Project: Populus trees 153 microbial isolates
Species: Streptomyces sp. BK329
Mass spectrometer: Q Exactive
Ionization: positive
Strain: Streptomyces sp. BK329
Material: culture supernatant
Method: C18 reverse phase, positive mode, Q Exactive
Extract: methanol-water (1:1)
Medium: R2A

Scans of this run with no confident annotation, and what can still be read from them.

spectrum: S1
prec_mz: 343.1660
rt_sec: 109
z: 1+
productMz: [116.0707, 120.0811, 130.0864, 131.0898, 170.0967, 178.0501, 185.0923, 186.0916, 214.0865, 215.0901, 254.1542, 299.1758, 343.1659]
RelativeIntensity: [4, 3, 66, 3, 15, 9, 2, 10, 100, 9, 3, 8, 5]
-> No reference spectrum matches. Formula candidates: C19H23N2O4+ (84% of fragment height). By mass alone: 170.0967 C12H12N+, 130.0864 C6H12NO2+.

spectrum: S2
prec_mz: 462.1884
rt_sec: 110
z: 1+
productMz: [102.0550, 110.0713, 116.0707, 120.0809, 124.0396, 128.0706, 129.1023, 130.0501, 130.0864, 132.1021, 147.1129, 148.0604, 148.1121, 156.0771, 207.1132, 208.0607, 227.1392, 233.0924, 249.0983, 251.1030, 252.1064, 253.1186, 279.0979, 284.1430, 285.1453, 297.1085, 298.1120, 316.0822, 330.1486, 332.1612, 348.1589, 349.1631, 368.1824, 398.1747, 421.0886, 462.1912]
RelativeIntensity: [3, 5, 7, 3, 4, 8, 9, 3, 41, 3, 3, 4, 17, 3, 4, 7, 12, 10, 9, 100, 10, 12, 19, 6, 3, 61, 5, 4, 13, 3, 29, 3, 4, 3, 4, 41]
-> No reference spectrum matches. Formula: undetermined. By mass alone: 148.1121 C10H14N+, 130.0864 C6H12NO2+, 129.1023 C6H13N2O+, 128.0706 C6H10NO2+, 116.0707 C5H10NO2+.

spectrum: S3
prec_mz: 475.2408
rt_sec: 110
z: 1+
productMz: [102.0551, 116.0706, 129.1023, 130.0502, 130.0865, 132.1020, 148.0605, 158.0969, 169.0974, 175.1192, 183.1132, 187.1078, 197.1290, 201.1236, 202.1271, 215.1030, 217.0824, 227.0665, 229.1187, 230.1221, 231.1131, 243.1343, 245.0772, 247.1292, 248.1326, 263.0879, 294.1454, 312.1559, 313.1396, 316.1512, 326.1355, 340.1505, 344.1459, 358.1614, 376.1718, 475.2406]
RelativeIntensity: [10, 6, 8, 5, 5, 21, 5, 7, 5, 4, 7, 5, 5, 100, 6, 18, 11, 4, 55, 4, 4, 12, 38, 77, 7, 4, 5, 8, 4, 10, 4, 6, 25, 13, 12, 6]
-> Ion C20H35N4O9+, likely [M+H]+ of C20H34N4O9; structure open. This scan alone may not settle the call.
Peak assignments: 102.0551 = C4H8NO2+; 116.0706 = C5H10NO2+; 129.1023 = C6H13N2O+; 130.0502 = C5H8NO3+; 130.0865 = C6H12NO2+; 132.1020 = C6H14NO2+; 148.0605 = C5H10NO4+; 158.0969 = C11H12N+; 169.0974 = C8H13N2O2+; 175.1192 = C6H15N4O2+; 183.1132 = C9H15N2O2+; 187.1078 = C8H15N2O3+; 197.1290 = C10H17N2O2+; 201.1236 = C9H17N2O3+; 215.1030 = C9H15N2O4+; 217.0824 = C8H13N2O5+; 227.0665 = C9H11N2O5+; 229.1187 = C10H17N2O4+; 243.1343 = C11H19N2O4+; 245.0772 = C9H13N2O6+; 247.1292 = C10H19N2O5+; 263.0879 = C9H15N2O7+; 294.1454 = C14H20N3O4+ loss of C6H15NO5; 312.1559 = C14H22N3O5+ loss of C6H13NO4; 316.1512 = C13H22N3O6+ loss of C7H13NO3; 340.1505 = C15H22N3O6+ loss of C5H13NO3; 344.1459 = C14H22N3O7+ loss of C6H13NO2; 358.1614 = C15H24N3O7+ loss of C5H11NO2; 376.1718 = C15H26N3O8+ loss of C5H9NO; 475.2406 = C20H35N4O9+ precursor

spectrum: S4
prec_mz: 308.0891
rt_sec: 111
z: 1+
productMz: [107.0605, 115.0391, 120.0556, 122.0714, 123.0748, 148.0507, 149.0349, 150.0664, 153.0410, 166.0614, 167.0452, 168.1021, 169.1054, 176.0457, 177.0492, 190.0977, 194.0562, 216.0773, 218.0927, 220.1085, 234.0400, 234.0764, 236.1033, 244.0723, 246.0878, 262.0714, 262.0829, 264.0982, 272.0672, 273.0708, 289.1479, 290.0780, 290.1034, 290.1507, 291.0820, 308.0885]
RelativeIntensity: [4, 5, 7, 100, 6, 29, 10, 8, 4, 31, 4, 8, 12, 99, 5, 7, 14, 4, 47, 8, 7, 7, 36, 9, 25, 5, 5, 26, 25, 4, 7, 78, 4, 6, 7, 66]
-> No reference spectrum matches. Formula candidates: C13H14N3O6+ (94% of fragment height). Top candidate: [M+H]+ of C13H13N3O6. If C13H14N3O6+: fragments: 290.0780 C13H12N3O5+, 272.0672 C13H10N3O4+, 264.0982 C12H14N3O4+, 262.0829 C12H12N3O4+, 246.0878 C12H12N3O3+, 244.0723 C12H10N3O3+, 236.1033 C11H14N3O3+, 234.0764 C12H12NO4+, 234.0400 C11H8NO5+, 220.1085 C11H14N3O2+, 218.0927 C11H12N3O2+, 194.0562 C8H8N3O3+, 190.0977 C10H12N3O+, 176.0457 C8H6N3O2+, 166.0614 C7H8N3O2+, 150.0664 C7H8N3O+, 149.0349 C7H5N2O2+, 148.0507 C7H6N3O+, 122.0714 C6H8N3+, 120.0556 C6H6N3+, 115.0391 C5H7O3+. Mass differences fit H2O to 290.0780, 2 H2O to 272.0672, CO2 to 264.0982, C5H8O4 to 176.0457.

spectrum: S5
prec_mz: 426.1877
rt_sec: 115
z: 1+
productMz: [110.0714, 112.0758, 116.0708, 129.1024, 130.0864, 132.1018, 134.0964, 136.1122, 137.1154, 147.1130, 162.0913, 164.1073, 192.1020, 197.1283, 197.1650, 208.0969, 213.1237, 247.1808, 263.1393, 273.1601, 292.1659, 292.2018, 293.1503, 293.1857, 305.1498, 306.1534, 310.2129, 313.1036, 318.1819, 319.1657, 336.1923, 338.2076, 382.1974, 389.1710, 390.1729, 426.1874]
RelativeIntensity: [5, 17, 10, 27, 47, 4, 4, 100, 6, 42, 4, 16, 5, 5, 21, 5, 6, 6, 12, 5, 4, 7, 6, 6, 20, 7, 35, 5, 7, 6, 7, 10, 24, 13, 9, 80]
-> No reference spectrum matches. Formula candidates: C19H28N3O8+ (89% of fragment height). Top candidate: [M+H]+ of C19H27N3O8. If C19H28N3O8+: fragment formulas: 382.1974 C18H28N3O6+, 338.2076 C17H28N3O4+, 336.1923 C17H26N3O4+, 319.1657 C17H23N2O4+, 318.1819 C17H24N3O3+, 313.1036 C13H17N2O7+, 310.2129 C16H28N3O3+, 305.1498 C16H21N2O4+, 293.1857 C16H25N2O3+, 293.1503 C15H21N2O4+, 292.2018 C16H26N3O2+, 273.1601 C16H21N2O2+, 263.1393 C14H19N2O3+, 247.1808 C15H23N2O+, 213.1237 C10H17N2O3+, 208.0969 C11H14NO3+, 197.1650 C11H21N2O+, 197.1283 C10H17N2O2+, 192.1020 C11H14NO2+, 164.1073 C10H14NO+, 147.1130 C6H15N2O2+, 136.1122 C9H14N+, 134.0964 C9H12N+, 130.0864 C6H12NO2+, 129.1024 C6H13N2O+, 116.0708 C5H10NO2+, 112.0758 C6H10NO+, 110.0714 C5H8N3+. Mass differences fit CO2 to 382.1974.

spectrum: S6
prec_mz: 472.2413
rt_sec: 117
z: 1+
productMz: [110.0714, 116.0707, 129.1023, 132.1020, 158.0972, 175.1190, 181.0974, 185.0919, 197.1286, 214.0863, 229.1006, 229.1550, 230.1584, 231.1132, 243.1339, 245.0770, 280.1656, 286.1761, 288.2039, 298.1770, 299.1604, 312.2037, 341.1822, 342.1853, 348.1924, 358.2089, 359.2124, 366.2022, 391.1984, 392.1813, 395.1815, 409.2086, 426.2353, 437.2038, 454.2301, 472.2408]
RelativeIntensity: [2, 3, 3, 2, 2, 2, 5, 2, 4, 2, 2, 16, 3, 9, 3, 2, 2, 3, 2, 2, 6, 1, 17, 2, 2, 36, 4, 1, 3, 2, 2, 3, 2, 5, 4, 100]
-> Ion formula probably C20H34N5O8+. This scan alone may not settle the call.
Peak assignments: 110.0714 = C5H8N3+; 116.0707 = C5H10NO2+; 129.1023 = C6H13N2O+; 132.1020 = C6H14NO2+; 158.0972 = C11H12N+; 175.1190 = C6H15N4O2+; 181.0974 = C9H13N2O2+; 185.0919 = C8H13N2O3+; 197.1286 = C10H17N2O2+; 214.0863 = C13H12NO2+; 229.1550 = C11H21N2O3+; 231.1132 = C13H15N2O2+; 243.1339 = C11H19N2O4+; 245.0770 = C9H13N2O6+; 280.1656 = C14H22N3O3+ loss of C6H12N2O5; 286.1761 = C13H24N3O4+ loss of C7H10N2O4; 288.2039 = C12H26N5O3+ loss of C8H8O5; 298.1770 = C14H24N3O4+ loss of C6H10N2O4; 299.1604 = C14H23N2O5+ loss of C6H11N3O3; 312.2037 = C14H26N5O3+ loss of C6H8O5; 341.1822 = C15H25N4O5+ loss of C5H9NO3; 348.1924 = C18H26N3O4+ loss of C2H8N2O4; 358.2089 = C15H28N5O5+ loss of C5H6O3; 366.2022 = C18H28N3O5+ loss of C2H6N2O3; 391.1984 = C19H27N4O5+ loss of CH7NO3; 392.1813 = C19H26N3O6+ loss of CH8N2O2; 395.1815 = C19H27N2O7+ loss of CH7N3O; 409.2086 = C19H29N4O6+ loss of CH5NO2; 426.2353 = C19H32N5O6+ loss of CH2O2; 437.2038 = C20H29N4O7+ loss of H2O + NH3; 454.2301 = C20H32N5O7+ loss of H2O; 472.2408 = C20H34N5O8+ precursor

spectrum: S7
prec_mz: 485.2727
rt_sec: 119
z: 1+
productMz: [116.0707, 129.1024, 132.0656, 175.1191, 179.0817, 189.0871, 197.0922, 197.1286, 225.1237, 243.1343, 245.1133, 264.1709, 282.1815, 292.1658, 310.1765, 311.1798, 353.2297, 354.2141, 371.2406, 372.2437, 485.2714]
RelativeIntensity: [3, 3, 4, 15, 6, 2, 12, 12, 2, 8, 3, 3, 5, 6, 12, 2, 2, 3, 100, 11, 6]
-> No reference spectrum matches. Formula: undetermined.

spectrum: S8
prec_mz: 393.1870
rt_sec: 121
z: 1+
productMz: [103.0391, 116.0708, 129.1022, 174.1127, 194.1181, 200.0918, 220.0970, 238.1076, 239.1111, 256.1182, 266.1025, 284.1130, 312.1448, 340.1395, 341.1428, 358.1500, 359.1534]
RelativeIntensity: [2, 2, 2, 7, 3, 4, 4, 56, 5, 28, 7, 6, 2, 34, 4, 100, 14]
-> Ion formula probably C16H29N2O9+. Another ion of the same compound would help confirm this.
Peak assignments: 174.1127 = C8H16NO3+; 200.0918 = C9H14NO4+ loss of C7H15NO5; 256.1182 = C12H18NO5+ loss of C4H11NO4; 266.1025 = C13H16NO5+ loss of C3H13NO4; 284.1130 = C13H18NO6+ loss of C3H11NO3; 340.1395 = C16H22NO7+ loss of 2 H2O + NH3; 358.1500 = C16H24NO8+ loss of H2O + NH3

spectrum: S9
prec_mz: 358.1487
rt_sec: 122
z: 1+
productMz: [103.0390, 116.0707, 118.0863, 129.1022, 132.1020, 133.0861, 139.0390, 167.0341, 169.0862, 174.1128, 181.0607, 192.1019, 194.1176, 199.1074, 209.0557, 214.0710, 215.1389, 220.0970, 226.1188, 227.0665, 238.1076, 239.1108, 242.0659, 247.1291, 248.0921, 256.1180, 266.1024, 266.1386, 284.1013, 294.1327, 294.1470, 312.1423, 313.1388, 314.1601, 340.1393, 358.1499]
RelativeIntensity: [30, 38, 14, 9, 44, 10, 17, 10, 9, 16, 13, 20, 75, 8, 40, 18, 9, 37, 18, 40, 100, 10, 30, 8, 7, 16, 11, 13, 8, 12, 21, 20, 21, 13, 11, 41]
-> Ion formula probably C16H24NO8+.
Peak assignments: 103.0390 = C4H7O3+; 116.0707 = C5H10NO2+; 118.0863 = C5H12NO2+; 132.1020 = C6H14NO2+; 133.0861 = C6H13O3+; 139.0390 = C7H7O3+; 167.0341 = C8H7O4+ loss of C8H17NO4; 169.0862 = C9H13O3+ loss of C7H11NO5; 174.1128 = C8H16NO3+ loss of C8H8O5; 192.1019 = C11H14NO2+ loss of C5H10O6; 194.1176 = C11H16NO2+ loss of C5H8O6; 214.0710 = C9H12NO5+ loss of C7H12O3; 220.0970 = C12H14NO3+ loss of C4H10O5; 238.1076 = C12H16NO4+ loss of C4H8O4; 242.0659 = C10H12NO6+ loss of C6H12O2; 248.0921 = C13H14NO4+ loss of C3H10O4; 256.1180 = C12H18NO5+ loss of C4H6O3; 266.1024 = C13H16NO5+ loss of C3H8O3; 266.1386 = C14H20NO4+ loss of C2H4O4; 294.1327 = C15H20NO5+ loss of CH2O2 + H2O; 314.1601 = C15H24NO6+ loss of CO2; 340.1393 = C16H22NO7+ loss of H2O; 358.1499 = C16H24NO8+ precursor

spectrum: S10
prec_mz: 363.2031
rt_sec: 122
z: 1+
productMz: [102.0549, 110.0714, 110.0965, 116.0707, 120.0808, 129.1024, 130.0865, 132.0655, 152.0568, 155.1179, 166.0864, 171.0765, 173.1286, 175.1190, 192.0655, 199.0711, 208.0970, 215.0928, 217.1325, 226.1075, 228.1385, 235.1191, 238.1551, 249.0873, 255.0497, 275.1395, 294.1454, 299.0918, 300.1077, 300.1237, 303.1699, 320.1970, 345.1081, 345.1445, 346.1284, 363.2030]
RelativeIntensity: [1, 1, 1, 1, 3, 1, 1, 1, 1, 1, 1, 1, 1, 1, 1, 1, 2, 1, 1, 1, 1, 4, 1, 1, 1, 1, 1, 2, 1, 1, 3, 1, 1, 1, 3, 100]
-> Ion formula probably C18H27N4O4+. This scan alone may not settle the call.
Peak assignments: 102.0549 = C4H8NO2+; 110.0714 = C5H8N3+; 110.0965 = C7H12N+; 116.0707 = C5H10NO2+; 129.1024 = C6H13N2O+; 130.0865 = C6H12NO2+; 132.0655 = C5H10NO3+; 155.1179 = C8H15N2O+; 166.0864 = C9H12NO2+ loss of C9H15N3O2; 171.0765 = C7H11N2O3+ loss of C11H16N2O; 173.1286 = C8H17N2O2+ loss of C10H10N2O2; 175.1190 = C6H15N4O2+ loss of C12H12O2; 192.0655 = C10H10NO3+ loss of C8H17N3O; 199.0711 = C8H11N2O4+ loss of C10H16N2; 208.0970 = C11H14NO3+ loss of C7H13N3O; 215.0928 = C11H11N4O+ loss of C7H16O3; 226.1075 = C11H16NO4+ loss of C7H11N3; 228.1385 = C15H18NO+ loss of C3H9N3O3; 235.1191 = C11H15N4O2+ loss of C7H12O2; 238.1551 = C12H20N3O2+ loss of C6H7NO2; 249.0873 = C12H13N2O4+ loss of C6H14N2; 275.1395 = C15H19N2O3+ loss of C3H8N2O; 294.1454 = C14H20N3O4+ loss of C4H7N; 303.1699 = C17H23N2O3+ loss of CH4N2O; 320.1970 = C17H26N3O3+ loss of HNCO; 363.2030 = C18H27N4O4+ precursor

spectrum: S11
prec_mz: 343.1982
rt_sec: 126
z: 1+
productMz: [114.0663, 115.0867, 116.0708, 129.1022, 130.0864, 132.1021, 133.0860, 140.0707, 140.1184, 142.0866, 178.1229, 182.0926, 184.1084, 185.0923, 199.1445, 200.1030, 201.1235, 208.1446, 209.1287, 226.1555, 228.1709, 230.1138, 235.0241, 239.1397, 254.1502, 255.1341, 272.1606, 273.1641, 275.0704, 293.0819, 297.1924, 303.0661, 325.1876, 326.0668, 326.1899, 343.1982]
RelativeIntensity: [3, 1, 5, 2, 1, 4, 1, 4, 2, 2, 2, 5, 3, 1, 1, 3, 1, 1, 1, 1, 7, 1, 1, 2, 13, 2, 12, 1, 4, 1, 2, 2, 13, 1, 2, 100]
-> Ion formula probably C15H27N4O5+.
Peak assignments: 114.0663 = C4H8N3O+; 115.0867 = C5H11N2O+; 116.0708 = C5H10NO2+; 129.1022 = C6H13N2O+; 130.0864 = C6H12NO2+; 132.1021 = C6H14NO2+; 133.0860 = C6H13O3+; 140.0707 = C7H10NO2+; 140.1184 = C7H14N3+; 142.0866 = C7H12NO2+; 178.1229 = C11H16NO+ loss of C4H11N3O4; 182.0926 = C8H12N3O2+ loss of C7H15NO3; 184.1084 = C8H14N3O2+ loss of C7H13NO3; 185.0923 = C8H13N2O3+ loss of C7H14N2O2; 199.1445 = C10H19N2O2+ loss of C5H8N2O3; 200.1030 = C8H14N3O3+ loss of C7H13NO2; 201.1235 = C9H17N2O3+ loss of C6H10N2O2; 208.1446 = C11H18N3O+ loss of C4H9NO4; 209.1287 = C11H17N2O2+ loss of C4H10N2O3; 226.1555 = C11H20N3O2+ loss of C4H7NO3; 228.1709 = C11H22N3O2+ loss of C4H5NO3; 230.1138 = C9H16N3O4+ loss of C6H11NO; 239.1397 = C12H19N2O3+ loss of C3H8N2O2; 254.1502 = C12H20N3O3+ loss of C3H7NO2; 255.1341 = C12H19N2O4+ loss of C3H8N2O; 272.1606 = C12H22N3O4+ loss of C3H5NO; 297.1924 = C14H25N4O3+ loss of CH2O2; 325.1876 = C15H25N4O4+ loss of H2O; 343.1982 = C15H27N4O5+ precursor

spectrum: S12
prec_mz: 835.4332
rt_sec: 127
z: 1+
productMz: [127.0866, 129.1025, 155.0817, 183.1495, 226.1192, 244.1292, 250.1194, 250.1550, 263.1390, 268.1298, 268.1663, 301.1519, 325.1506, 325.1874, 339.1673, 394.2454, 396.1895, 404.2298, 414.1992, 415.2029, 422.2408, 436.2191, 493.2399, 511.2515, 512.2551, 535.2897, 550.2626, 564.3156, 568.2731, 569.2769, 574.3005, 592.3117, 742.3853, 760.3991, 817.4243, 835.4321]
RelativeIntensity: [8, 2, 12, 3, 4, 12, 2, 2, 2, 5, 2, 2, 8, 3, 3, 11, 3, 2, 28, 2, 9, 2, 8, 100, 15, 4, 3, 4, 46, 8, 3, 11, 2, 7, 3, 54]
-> Ion formula probably C37H59N10O12+.
Peak assignments: 127.0866 = C6H11N2O+; 155.0817 = C7H11N2O2+; 226.1192 = C10H16N3O3+; 244.1292 = C10H18N3O4+; 568.2731 = C24H38N7O9+; 760.3991 = C35H54N9O10+ loss of C2H5NO2; 835.4321 = C37H59N10O12+ precursor

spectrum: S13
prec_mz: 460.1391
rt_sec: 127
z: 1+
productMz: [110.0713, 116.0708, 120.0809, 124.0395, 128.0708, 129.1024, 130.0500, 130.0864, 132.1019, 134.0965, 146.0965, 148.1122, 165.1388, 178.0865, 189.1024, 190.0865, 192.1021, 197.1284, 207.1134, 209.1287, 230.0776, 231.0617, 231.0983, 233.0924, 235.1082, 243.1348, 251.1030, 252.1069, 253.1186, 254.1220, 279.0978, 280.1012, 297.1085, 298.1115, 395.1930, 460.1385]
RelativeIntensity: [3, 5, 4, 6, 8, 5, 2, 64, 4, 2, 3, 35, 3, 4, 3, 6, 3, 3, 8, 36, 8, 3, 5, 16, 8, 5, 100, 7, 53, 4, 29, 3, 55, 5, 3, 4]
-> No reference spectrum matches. Formula candidates: C18H26N3O9S+ (97% of fragment height). Top candidate: [M+H]+ of C18H25N3O9S. If C18H26N3O9S+: main product ions: 297.1085 C13H17N2O6+, 279.0978 C13H15N2O5+, 253.1186 C12H17N2O4+, 251.1030 C12H15N2O4+, 243.1348 C11H19N2O4+, 235.1082 C12H15N2O3+, 233.0924 C12H13N2O3+, 231.0983 C9H15N2O5+, 230.0776 C8H12N3O5+, 209.1287 C11H17N2O2+, 207.1134 C11H15N2O2+, 190.0865 C11H12NO2+, 178.0865 C10H12NO2+, 148.1122 C10H14N+, 132.1019 C6H14NO2+, 130.0864 C6H12NO2+, 129.1024 C6H13N2O+, 128.0708 C6H10NO2+, 124.0395 C6H6NO2+, 116.0708 C5H10NO2+.

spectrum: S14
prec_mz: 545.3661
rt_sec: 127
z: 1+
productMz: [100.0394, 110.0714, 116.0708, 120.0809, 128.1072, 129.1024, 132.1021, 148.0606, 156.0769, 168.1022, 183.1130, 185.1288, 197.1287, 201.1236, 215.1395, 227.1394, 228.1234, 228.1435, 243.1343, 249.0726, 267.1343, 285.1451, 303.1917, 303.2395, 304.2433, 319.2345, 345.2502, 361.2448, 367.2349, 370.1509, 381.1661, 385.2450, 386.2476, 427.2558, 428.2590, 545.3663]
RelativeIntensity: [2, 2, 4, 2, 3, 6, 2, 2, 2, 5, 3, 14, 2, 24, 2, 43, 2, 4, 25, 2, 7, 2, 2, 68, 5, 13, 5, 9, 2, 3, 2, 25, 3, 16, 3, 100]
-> [M+H]+ of C25H48N6O7; a weak lead is CC(=O)N(O)CCCCCNC(=O)CCC(=O)NCCCCCNC(=O)CCC(=O)N(O)CCCCCN or something close to it. Class: Fatty Acyls.
Peak assignments: 116.0708 = C5H10NO2+; 128.1072 = C7H14NO+; 129.1024 = C6H13N2O+; 168.1022 = C9H14NO2+; 183.1130 = C9H15N2O2+; 185.1288 = C9H17N2O2+; 201.1236 = C9H17N2O3+; 227.1394 = C11H19N2O3+; 243.1343 = C11H19N2O4+; 267.1343 = C13H19N2O4+; 303.2395 = C14H31N4O3+; 319.2345 = C14H31N4O4+; 345.2502 = C16H33N4O4+; 361.2448 = C16H33N4O5+ loss of C9H16N2O2; 385.2450 = C18H33N4O5+ loss of C7H16N2O2; 427.2558 = C20H35N4O6+ loss of C5H14N2O; 545.3663 = C25H49N6O7+ precursor
Chance of each structure for C25H48N6O7 [M+H]+: CC(=O)N(O)CCCCCNC(=O)CCC(=O)N(O)CCCCCNC(=O)CCC(=O)NCCCCCN 0.15; CC(=O)NCCCCCNC(=O)CCC(=O)N(O)CCCCCNC(=O)CCC(=O)N(O)CCCCCN 0.08; CC(=O)N(O)CCCCCNC(=O)CCC(=O)NCCCCCNC(=O)CCC(=O)N(O)CCCCCN 0.05; none of these 0.72

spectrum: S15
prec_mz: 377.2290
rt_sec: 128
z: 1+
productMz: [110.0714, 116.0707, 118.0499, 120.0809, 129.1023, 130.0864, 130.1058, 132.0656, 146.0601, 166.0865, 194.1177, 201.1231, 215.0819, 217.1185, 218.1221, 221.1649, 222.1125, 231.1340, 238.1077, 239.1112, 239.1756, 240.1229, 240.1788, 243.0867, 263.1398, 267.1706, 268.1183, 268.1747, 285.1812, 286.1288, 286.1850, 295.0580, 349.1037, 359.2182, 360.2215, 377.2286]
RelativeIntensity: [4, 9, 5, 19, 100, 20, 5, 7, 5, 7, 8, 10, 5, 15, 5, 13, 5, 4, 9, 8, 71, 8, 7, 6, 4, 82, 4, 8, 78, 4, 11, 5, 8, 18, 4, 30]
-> Ion C17H33N2O7+, likely [M+H]+ of C17H32N2O7; structure open.
Peak assignments: 116.0707 = C5H10NO2+; 118.0499 = C4H8NO3+; 129.1023 = C6H13N2O+; 130.0864 = C6H12NO2+; 132.0656 = C5H10NO3+; 146.0601 = C9H8NO+; 166.0865 = C9H12NO2+; 194.1177 = C11H16NO2+ loss of C6H17NO5; 201.1231 = C9H17N2O3+ loss of C8H16O4; 217.1185 = C9H17N2O4+ loss of C8H16O3; 239.1756 = C13H23N2O2+ loss of C4H10O5; 267.1706 = C14H23N2O3+ loss of C3H10O4; 285.1812 = C14H25N2O4+ loss of C3H8O3; 359.2182 = C17H31N2O6+ loss of H2O; 377.2286 = C17H33N2O7+ precursor

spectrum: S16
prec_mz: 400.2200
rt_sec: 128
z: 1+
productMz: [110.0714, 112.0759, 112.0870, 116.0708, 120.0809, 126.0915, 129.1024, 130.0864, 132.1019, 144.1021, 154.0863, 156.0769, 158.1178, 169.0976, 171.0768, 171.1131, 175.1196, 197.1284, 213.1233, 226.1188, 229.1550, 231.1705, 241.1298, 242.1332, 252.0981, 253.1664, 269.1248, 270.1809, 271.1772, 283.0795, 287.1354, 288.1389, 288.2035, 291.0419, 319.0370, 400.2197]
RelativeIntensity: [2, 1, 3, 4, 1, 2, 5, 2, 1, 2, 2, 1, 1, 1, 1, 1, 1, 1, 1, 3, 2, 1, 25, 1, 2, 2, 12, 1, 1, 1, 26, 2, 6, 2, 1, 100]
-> Ion formula probably C17H30N5O6+. Another ion of the same compound would help confirm this.
Peak assignments: 110.0714 = C5H8N3+; 112.0759 = C6H10NO+; 112.0870 = C5H10N3+; 116.0708 = C5H10NO2+; 126.0915 = C7H12NO+; 129.1024 = C6H13N2O+; 130.0864 = C6H12NO2+; 132.1019 = C6H14NO2+; 144.1021 = C7H14NO2+; 154.0863 = C8H12NO2+; 156.0769 = C6H10N3O2+; 169.0976 = C8H13N2O2+; 171.1131 = C8H15N2O2+; 197.1284 = C10H17N2O2+; 213.1233 = C10H17N2O3+ loss of C7H13N3O3; 226.1188 = C10H16N3O3+ loss of C7H14N2O3; 229.1550 = C11H21N2O3+ loss of C6H9N3O3; 241.1298 = C10H17N4O3+ loss of C7H13NO3; 252.0981 = C11H14N3O4+ loss of C6H16N2O2; 253.1664 = C12H21N4O2+ loss of C5H9NO4; 269.1248 = C11H17N4O4+ loss of C6H13NO2; 270.1809 = C13H24N3O3+ loss of C4H6N2O3; 287.1354 = C11H19N4O5+ loss of C6H11NO; 288.2035 = C12H26N5O3+ loss of C5H4O3; 400.2197 = C17H30N5O6+ precursor
